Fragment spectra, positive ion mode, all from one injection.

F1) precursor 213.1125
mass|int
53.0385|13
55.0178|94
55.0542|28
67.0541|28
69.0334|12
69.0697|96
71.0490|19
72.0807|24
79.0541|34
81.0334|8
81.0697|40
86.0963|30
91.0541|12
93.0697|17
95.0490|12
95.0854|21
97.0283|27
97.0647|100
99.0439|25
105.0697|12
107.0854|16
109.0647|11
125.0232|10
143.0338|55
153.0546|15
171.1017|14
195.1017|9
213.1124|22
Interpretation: Precursor loses C2H2O to 171.1017, C5H8O4 to 81.0697, C6H10O4 to 67.0541. By mass alone: 171.1017 C9H15O3+, 153.0546 C8H9O3+, 143.0338 C6H7O4+, 125.0232 C6H5O3+, 109.0647 C7H9O+, 107.0854 C8H11+, 105.0697 C8H9+, 99.0439 C5H7O2+, 97.0647 C6H9O+, 97.0283 C5H5O2+, 95.0854 C7H11+, 95.0490 C6H7O+, 93.0697 C7H9+, 91.0541 C7H7+, 81.0697 C6H9+, 81.0334 C5H5O+, 79.0541 C6H7+, 72.0807 C4H10N+, 71.0490 C4H7O+, 69.0697 C5H9+, 69.0334 C4H5O+, 67.0541 C5H7+, 55.0542 C4H7+, 55.0178 C3H3O+, 53.0385 C4H5+. Formula: undetermined. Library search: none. tR 4.4 min.

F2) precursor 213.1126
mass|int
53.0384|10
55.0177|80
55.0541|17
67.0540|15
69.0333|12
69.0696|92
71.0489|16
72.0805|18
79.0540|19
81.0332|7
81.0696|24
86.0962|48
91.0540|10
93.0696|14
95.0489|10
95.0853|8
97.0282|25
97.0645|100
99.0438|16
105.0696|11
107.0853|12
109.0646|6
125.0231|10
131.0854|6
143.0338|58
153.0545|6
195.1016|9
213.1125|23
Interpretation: Precursor loses C5H8O4 to 81.0696, C6H10O4 to 67.0540. By mass alone: 153.0545 C8H9O3+, 125.0231 C6H5O3+, 109.0646 C7H9O+, 107.0853 C8H11+, 105.0696 C8H9+, 99.0438 C5H7O2+, 97.0645 C6H9O+, 97.0282 C5H5O2+, 95.0853 C7H11+, 95.0489 C6H7O+, 93.0696 C7H9+, 91.0540 C7H7+, 81.0696 C6H9+, 81.0332 C5H5O+, 79.0540 C6H7+, 72.0805 C4H10N+, 71.0489 C4H7O+, 69.0696 C5H9+, 69.0333 C4H5O+, 67.0540 C5H7+, 55.0541 C4H7+, 55.0177 C3H3O+, 53.0384 C4H5+. Formula: undetermined. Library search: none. tR 4.2 min.

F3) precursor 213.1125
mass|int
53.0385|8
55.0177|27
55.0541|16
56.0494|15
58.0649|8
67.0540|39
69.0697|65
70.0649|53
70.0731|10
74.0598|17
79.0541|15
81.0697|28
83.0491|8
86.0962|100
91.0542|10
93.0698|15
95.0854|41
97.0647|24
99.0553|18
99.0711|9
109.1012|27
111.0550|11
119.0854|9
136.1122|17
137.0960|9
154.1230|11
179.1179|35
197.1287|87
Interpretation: Precursor loses C5H8O4 to 81.0697, C6H10O4 to 67.0540. By mass alone: 137.0960 C9H13O+, 136.1122 C9H14N+, 119.0854 C9H11+, 109.1012 C8H13+, 97.0647 C6H9O+, 95.0854 C7H11+, 93.0698 C7H9+, 91.0542 C7H7+, 83.0491 C5H7O+, 81.0697 C6H9+, 79.0541 C6H7+, 74.0598 C3H8NO+, 70.0649 C4H8N+, 69.0697 C5H9+, 67.0540 C5H7+, 58.0649 C3H8N+, 56.0494 C3H6N+, 55.0541 C4H7+, 55.0177 C3H3O+, 53.0385 C4H5+. Often a marker: 70.0649 (proline immonium); isomers are possible. Formula: undetermined. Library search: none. tR 3.9 min.

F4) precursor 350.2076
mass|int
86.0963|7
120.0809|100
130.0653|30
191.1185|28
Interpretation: [M+H]+ of C18H27N3O4; a weak lead is Ala-Phe-Ile, CCC(C)C(NC(=O)C(Cc1ccccc1)NC(=O)C(C)N)C(=O)O or something close to it. tR 4.4 min.
Annotated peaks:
86.0963 C5H12N+
120.0809 C8H10N+
130.0653 C9H8N+
191.1185 C11H15N2O+

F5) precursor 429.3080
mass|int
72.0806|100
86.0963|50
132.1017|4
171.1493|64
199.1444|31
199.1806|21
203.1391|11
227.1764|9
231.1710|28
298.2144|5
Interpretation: C21H41N4O5+; most likely C21H40N4O5 as [M+H]+. No structure assigned. A better scan would help confirm this. tR 4.3 min.
Annotated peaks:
72.0806 C4H10N+
86.0963 C5H12N+
132.1017 C6H14NO2+
171.1493 C9H19N2O+
199.1444 C10H19N2O2+
199.1806 C11H23N2O+
203.1391 C9H19N2O3+
231.1710 C11H23N2O3+

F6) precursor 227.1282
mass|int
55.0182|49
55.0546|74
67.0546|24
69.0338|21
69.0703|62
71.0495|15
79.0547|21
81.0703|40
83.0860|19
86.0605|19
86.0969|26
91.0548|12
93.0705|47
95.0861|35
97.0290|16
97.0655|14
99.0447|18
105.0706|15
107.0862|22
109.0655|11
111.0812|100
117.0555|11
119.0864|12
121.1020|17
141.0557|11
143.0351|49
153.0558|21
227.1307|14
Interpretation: Precursor loses C5H8O4 to 95.0861, C6H10O4 to 81.0703. By mass alone: 99.0447 C5H7O2+, 97.0290 C5H5O2+, 95.0861 C7H11+, 93.0705 C7H9+, 91.0548 C7H7+, 86.0969 C5H12N+, 83.0860 C6H11+, 81.0703 C6H9+, 79.0547 C6H7+, 71.0495 C4H7O+, 69.0703 C5H9+, 69.0338 C4H5O+, 67.0546 C5H7+, 55.0546 C4H7+, 55.0182 C3H3O+. Often a marker: 86.0969 (leucine or isoleucine immonium); isomers are possible. Formula: undetermined. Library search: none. tR 4.4 min.

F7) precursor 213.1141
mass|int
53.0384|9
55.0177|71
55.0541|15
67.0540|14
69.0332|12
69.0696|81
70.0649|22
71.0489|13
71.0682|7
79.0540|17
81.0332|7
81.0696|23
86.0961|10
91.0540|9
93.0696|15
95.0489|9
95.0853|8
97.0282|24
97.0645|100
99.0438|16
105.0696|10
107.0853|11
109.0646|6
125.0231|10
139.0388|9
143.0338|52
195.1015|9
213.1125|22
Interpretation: By mass alone: 107.0853 C8H11+, 105.0696 C8H9+, 95.0853 C7H11+, 93.0696 C7H9+, 91.0540 C7H7+, 86.0961 C5H12N+, 81.0696 C6H9+, 79.0540 C6H7+, 70.0649 C4H8N+, 69.0696 C5H9+, 67.0540 C5H7+, 55.0541 C4H7+, 53.0384 C4H5+. Often a marker: 70.0649 (proline immonium); isomers are possible. Formula: undetermined. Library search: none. tR 4.0 min.

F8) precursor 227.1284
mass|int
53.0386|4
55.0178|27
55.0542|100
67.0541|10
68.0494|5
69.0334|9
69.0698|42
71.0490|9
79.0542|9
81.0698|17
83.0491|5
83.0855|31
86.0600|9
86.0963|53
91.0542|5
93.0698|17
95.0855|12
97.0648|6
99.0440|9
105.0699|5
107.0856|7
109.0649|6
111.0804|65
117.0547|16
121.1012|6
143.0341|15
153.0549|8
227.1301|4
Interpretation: Precursor loses C5H8O4 to 95.0855, C6H10O4 to 81.0698. By mass alone: 153.0549 C8H9O3+, 121.1012 C9H13+, 117.0547 C5H9O3+, 111.0804 C7H11O+, 109.0649 C7H9O+, 107.0856 C8H11+, 105.0699 C8H9+, 99.0440 C5H7O2+, 97.0648 C6H9O+, 95.0855 C7H11+, 93.0698 C7H9+, 91.0542 C7H7+, 86.0963 C5H12N+, 83.0855 C6H11+, 81.0698 C6H9+, 79.0542 C6H7+, 71.0490 C4H7O+, 69.0698 C5H9+, 69.0334 C4H5O+, 68.0494 C4H6N+, 67.0541 C5H7+, 55.0542 C4H7+, 55.0178 C3H3O+. Often a marker: 86.0963 (leucine or isoleucine immonium); isomers are possible. Formula: undetermined. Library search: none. tR 4.5 min.

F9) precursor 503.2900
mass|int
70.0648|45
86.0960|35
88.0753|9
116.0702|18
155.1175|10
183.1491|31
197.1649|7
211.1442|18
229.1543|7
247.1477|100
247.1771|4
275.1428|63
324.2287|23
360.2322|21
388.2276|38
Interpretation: By mass alone: 116.0702 C5H10NO2+, 88.0753 C4H10NO+, 86.0960 C5H12N+, 70.0648 C4H8N+. Often a marker: 86.0960 (leucine or isoleucine immonium), 70.0648 (proline immonium); isomers are possible. Formula: undetermined. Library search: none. tR 4.2 min.

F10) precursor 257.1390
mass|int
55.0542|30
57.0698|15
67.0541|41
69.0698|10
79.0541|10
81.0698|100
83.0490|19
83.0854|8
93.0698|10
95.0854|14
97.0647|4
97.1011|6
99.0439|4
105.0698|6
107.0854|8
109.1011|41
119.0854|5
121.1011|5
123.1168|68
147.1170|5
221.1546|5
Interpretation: Best ion formula, uncertain: C13H21O5+. tR 4.5 min.
Annotated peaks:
55.0542 C4H7+
57.0698 C4H9+
67.0541 C5H7+
69.0698 C5H9+
79.0541 C6H7+
81.0698 C6H9+
83.0490 C5H7O+
83.0854 C6H11+
93.0698 C7H9+
95.0854 C7H11+
97.0647 C6H9O+
97.1011 C7H13+
99.0439 C5H7O2+
105.0698 C8H9+
107.0854 C8H11+
109.1011 C8H13+
119.0854 C9H11+
121.1011 C9H13+
123.1168 C9H15+
147.1170 C11H15+

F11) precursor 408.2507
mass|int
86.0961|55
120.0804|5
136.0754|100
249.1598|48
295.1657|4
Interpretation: [M+H]+ of C21H33N3O5; a weak lead is Tyr-Leu-Ile, CCC(C)C(NC(=O)C(CC(C)C)NC(=O)C(N)Cc1ccc(O)cc1)C(=O)O or something close to it. tR 4.4 min.
Annotated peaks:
86.0961 C5H12N+
120.0804 C8H10N+
136.0754 C8H10NO+
249.1598 C14H21N2O2+
295.1657 C15H23N2O4+
Candidates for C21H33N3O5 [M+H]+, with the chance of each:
Tyr-Leu-Leu, CC(C)CC(NC(=O)C(CC(C)C)NC(=O)C(N)Cc1ccc(O)cc1)C(=O)O (0.04)
Tyr-Leu-Ile, CCC(C)C(NC(=O)C(CC(C)C)NC(=O)C(N)Cc1ccc(O)cc1)C(=O)O (0.04)
Neurotensin 11-13, CCC(C)C(NC(=O)C(N)Cc1ccc(O)cc1)C(=O)NC(CC(C)C)C(=O)O (0.03)
Leu-Tyr-Ile, CCC(C)C(NC(=O)C(Cc1ccc(O)cc1)NC(=O)C(N)CC(C)C)C(=O)O (0.03)
none of these (0.86)

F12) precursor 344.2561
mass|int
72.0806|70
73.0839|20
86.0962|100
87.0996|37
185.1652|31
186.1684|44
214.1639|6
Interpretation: [M+H]+ of C17H33N3O4; a weak lead is Leu-Ile-Val, CCC(C)C(NC(=O)C(N)CC(C)C)C(=O)NC(C(=O)O)C(C)C or something close to it. tR 4.4 min.
Annotated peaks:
72.0806 C4H10N+
86.0962 C5H12N+
185.1652 C10H21N2O+
Candidates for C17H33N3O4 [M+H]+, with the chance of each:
Ile-Ile-Val, CCC(C)C(N)C(=O)NC(C(=O)NC(C(=O)O)C(C)C)C(C)CC (0.08)
Leu-Ile-Val, CCC(C)C(NC(=O)C(N)CC(C)C)C(=O)NC(C(=O)O)C(C)C (0.07)
Ile-Leu-Val, CCC(C)C(N)C(=O)NC(CC(C)C)C(=O)NC(C(=O)O)C(C)C (0.06)
Leu-Leu-Val, CC(C)CC(N)C(=O)NC(CC(C)C)C(=O)NC(C(=O)O)C(C)C (0.04)
none of these (0.75)

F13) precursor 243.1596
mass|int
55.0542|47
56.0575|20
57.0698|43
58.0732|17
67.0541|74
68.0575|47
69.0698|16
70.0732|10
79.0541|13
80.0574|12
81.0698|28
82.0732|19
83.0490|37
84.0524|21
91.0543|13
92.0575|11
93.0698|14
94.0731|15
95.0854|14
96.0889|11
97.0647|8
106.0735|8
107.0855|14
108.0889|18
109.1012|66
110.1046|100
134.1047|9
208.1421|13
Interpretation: Best ion formula, uncertain: C13H23O4+. tR 4.0 min.
Annotated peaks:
55.0542 C4H7+
57.0698 C4H9+
67.0541 C5H7+
69.0698 C5H9+
79.0541 C6H7+
81.0698 C6H9+
83.0490 C5H7O+
91.0543 C7H7+
93.0698 C7H9+
95.0854 C7H11+
97.0647 C6H9O+
107.0855 C8H11+
109.1012 C8H13+

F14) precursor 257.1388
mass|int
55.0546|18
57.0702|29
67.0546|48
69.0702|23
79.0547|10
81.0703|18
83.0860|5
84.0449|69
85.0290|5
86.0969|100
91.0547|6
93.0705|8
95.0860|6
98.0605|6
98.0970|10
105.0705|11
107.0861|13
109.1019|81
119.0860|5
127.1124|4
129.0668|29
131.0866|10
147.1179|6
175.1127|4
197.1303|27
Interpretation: By mass alone: 107.0861 C8H11+, 105.0705 C8H9+, 98.0970 C6H12N+, 98.0605 C5H8NO+, 95.0860 C7H11+, 93.0705 C7H9+, 91.0547 C7H7+, 86.0969 C5H12N+, 84.0449 C4H6NO+, 81.0703 C6H9+, 79.0547 C6H7+, 69.0702 C5H9+, 67.0546 C5H7+, 57.0702 C4H9+, 55.0546 C4H7+. Often a marker: 86.0969 (leucine or isoleucine immonium), 84.0449 (glutamate or glutamine fragment); isomers are possible. Formula: undetermined. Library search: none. tR 4.1 min.

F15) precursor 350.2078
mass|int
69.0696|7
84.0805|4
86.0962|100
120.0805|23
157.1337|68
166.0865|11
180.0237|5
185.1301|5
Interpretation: Likely Ile-Ala-Phe, CCC(C)C(N)C(=O)NC(C)C(=O)NC(Cc1ccccc1)C(=O)O or a close isomer (C18H27N3O4, [M+H]+). Likely class: Polypeptides. tR 4.3 min.
Annotated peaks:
69.0696 C5H9+
84.0805 C5H10N+
86.0962 C5H12N+
120.0805 C8H10N+
157.1337 C8H17N2O+
166.0865 C9H12NO2+
Candidates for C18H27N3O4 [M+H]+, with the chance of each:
Ile-Ala-Phe, CCC(C)C(N)C(=O)NC(C)C(=O)NC(Cc1ccccc1)C(=O)O (0.72)
Leu-Ala-Phe, CC(C)CC(N)C(=O)NC(C)C(=O)NC(Cc1ccccc1)C(=O)O (0.06)
none of these (0.22)

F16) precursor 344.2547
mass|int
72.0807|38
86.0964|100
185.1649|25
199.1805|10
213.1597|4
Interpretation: [M+H]+ of C17H33N3O4; a weak lead is Val-Leu-Ile, CCC(C)C(NC(=O)C(CC(C)C)NC(=O)C(N)C(C)C)C(=O)O or something close to it. Likely class: Polypeptides. tR 4.2 min.
Annotated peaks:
72.0807 C4H10N+
86.0964 C5H12N+
185.1649 C10H21N2O+
199.1805 C11H23N2O+
213.1597 C11H21N2O2+
Candidates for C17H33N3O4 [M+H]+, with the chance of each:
Val-Ile-Ile, CCC(C)C(NC(=O)C(NC(=O)C(N)C(C)C)C(C)CC)C(=O)O (0.06)
Val-Ile-Leu, CCC(C)C(NC(=O)C(N)C(C)C)C(=O)NC(CC(C)C)C(=O)O (0.04)
Val-Leu-Ile, CCC(C)C(NC(=O)C(CC(C)C)NC(=O)C(N)C(C)C)C(=O)O (0.03)
none of these (0.87)

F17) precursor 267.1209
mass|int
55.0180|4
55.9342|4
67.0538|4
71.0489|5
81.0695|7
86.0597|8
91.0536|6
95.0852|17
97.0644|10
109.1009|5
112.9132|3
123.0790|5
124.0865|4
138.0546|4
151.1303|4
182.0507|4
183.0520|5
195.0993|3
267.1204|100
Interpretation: C12H20NaO5+; most likely C12H20O5 as [M+Na]+. No structure assigned. A better scan would help confirm this. tR 4.3 min.
Annotated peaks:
55.0180 C3H3O+
67.0538 C5H7+
71.0489 C4H7O+
81.0695 C6H9+
91.0536 C7H7+
95.0852 C7H11+
97.0644 C6H9O+
109.1009 C8H13+
195.0993 C9H16NaO3+ (loss of C3H4O2)
267.1204 C12H20NaO5+ (precursor)

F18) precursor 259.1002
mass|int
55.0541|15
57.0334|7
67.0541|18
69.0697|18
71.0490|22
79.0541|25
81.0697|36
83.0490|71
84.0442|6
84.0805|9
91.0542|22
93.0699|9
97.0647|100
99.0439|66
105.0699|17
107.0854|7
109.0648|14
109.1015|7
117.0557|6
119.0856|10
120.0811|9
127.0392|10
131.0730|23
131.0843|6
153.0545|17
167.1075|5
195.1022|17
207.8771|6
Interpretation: Best ion formula, uncertain: C12H19O4S+. tR 4.1 min.
Annotated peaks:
55.0541 C4H7+
57.0334 C3H5O+
67.0541 C5H7+
69.0697 C5H9+
71.0490 C4H7O+
79.0541 C6H7+
81.0697 C6H9+
83.0490 C5H7O+
91.0542 C7H7+
93.0699 C7H9+
97.0647 C6H9O+
99.0439 C5H7O2+
105.0699 C8H9+
107.0854 C8H11+
109.0648 C7H9O+
109.1015 C8H13+
119.0856 C9H11+
127.0392 C6H7O3+
153.0545 C8H9O3+
167.1075 C10H15O2+ (loss of C2H4O2S)
195.1022 C11H15O3+ (loss of CH4OS)

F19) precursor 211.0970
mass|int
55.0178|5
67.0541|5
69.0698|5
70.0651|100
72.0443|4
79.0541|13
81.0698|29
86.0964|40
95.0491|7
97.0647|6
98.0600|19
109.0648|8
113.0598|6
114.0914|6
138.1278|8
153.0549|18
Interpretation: Precursor loses C5H8O4 to 79.0541. By mass alone: 153.0549 C8H9O3+, 113.0598 C6H9O2+, 109.0648 C7H9O+, 97.0647 C6H9O+, 95.0491 C6H7O+, 81.0698 C6H9+, 79.0541 C6H7+, 70.0651 C4H8N+, 69.0698 C5H9+. Often a marker: 70.0651 (proline immonium); isomers are possible. Formula: undetermined. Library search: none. tR 4.5 min.

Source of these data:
Organism: Streptomyces coelicolor
Mass spectrometer: Orbitrap ID-X
Study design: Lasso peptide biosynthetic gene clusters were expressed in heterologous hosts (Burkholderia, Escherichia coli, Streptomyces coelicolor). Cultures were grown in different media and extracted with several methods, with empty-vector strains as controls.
Extract: butanol
Method: Orbitrap ID-X LC-MS/MS
Title: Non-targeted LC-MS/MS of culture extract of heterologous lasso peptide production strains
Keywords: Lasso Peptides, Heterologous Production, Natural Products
